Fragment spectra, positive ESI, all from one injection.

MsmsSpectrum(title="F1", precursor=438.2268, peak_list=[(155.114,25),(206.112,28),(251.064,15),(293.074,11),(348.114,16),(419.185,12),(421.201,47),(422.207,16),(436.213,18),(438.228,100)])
Precursor loses NH3 to 421.201. RT = 3.0 min

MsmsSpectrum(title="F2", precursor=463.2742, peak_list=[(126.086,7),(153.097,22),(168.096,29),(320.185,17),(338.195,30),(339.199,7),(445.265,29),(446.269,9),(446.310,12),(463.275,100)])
Precursor loses H2O to 445.265. Ranked ion formulas (unconfirmed): C24H39N4O3S+ 0.09. RT = 3.4 min

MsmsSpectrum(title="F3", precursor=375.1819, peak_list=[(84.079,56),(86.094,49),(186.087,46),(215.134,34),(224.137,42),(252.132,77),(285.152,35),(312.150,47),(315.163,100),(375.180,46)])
Precursor loses C2H4O2 to 315.163. Small ions: 84.079 C5H10N+. Possible markers: 84.079 (lysine or pipecolate immonium). RT = 3.0 min

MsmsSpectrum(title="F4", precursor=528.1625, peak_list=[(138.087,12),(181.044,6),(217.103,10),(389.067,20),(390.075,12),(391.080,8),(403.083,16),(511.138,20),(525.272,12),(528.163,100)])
Precursor loses NH3 to 511.138. Ranked ion formulas (unconfirmed): C25H26N3O10+ 0.40; C22H30N3O10S+ 0.13. RT = 3.3 min

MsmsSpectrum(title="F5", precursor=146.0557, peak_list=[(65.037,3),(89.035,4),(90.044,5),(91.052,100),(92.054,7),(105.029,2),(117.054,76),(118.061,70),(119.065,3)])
Precursor loses CO to 118.061. Ranked ion formulas (unconfirmed): C4H8N3O3+ 0.64. Top candidate: [M+H]+ of C4H7N3O3. Under C4H8N3O3+: fragments: 118.061 C3H8N3O2+, 91.052 C2H7N2O2+. RT = 3.2 min

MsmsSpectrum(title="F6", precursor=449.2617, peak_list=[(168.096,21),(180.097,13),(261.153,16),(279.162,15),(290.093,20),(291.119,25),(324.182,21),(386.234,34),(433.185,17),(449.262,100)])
Unassigned. RT = 3.2 min

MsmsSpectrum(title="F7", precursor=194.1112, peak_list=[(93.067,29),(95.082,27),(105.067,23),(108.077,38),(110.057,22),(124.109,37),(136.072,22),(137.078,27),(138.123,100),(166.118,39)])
Precursor loses CO to 166.118. RT = 3.3 min

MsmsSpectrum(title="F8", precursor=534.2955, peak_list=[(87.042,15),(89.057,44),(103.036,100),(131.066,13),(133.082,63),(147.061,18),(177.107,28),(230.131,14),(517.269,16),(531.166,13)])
Precursor loses NH3 to 517.269. RT = 3.2 min

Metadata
Organism or sample type: Homo sapiens
Acquired on: impact
Sample: clinical group: healthy; material: feces; method: C18 reverse phase, positive ESI, Bruker Maxis Impact; extract: methanol-water (1:1)
Dataset: SEED Grants - - Fecal
